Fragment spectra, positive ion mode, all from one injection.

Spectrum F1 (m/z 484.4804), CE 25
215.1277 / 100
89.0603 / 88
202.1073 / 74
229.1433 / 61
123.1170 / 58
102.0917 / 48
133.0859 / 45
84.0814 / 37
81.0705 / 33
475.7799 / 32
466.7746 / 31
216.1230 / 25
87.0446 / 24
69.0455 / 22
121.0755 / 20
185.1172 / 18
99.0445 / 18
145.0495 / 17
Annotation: Low-mass fragments fit 102.0917 C5H12NO+, 99.0445 C5H7O2+, 89.0603 C4H9O2+, 87.0446 C4H7O2+, 84.0814 C5H10N+, 81.0705 C6H9+, 69.0455 C3H5N2+. Possible markers: 89.0603 (polyethylene glycol unit), 84.0814 (lysine or pipecolate immonium).

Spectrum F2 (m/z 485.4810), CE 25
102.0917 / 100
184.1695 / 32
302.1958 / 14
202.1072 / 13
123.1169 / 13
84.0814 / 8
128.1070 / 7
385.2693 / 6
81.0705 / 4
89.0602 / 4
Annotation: Low-mass fragments fit 102.0917 C5H12NO+, 84.0814 C5H10N+.

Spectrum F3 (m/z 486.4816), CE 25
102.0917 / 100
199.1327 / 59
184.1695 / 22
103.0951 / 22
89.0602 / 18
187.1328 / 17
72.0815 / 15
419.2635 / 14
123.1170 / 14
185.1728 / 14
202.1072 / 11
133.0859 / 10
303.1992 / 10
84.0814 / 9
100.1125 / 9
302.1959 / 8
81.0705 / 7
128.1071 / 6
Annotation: Low-mass fragments fit 102.0917 C5H12NO+, 100.1125 C6H14N+, 89.0602 C4H9O2+, 84.0814 C5H10N+, 81.0705 C6H9+, 72.0815 C4H10N+. Possible markers: 89.0602 (polyethylene glycol unit).

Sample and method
Species: Mus musculus
Instrument: Thermo Q Exactive Plus Orbitrap
Material: liver
Time: 12 weeks
Treatment: vehicle (PBS)
Run details: chromatography: None (Direct infusion); condition: PBS
Study: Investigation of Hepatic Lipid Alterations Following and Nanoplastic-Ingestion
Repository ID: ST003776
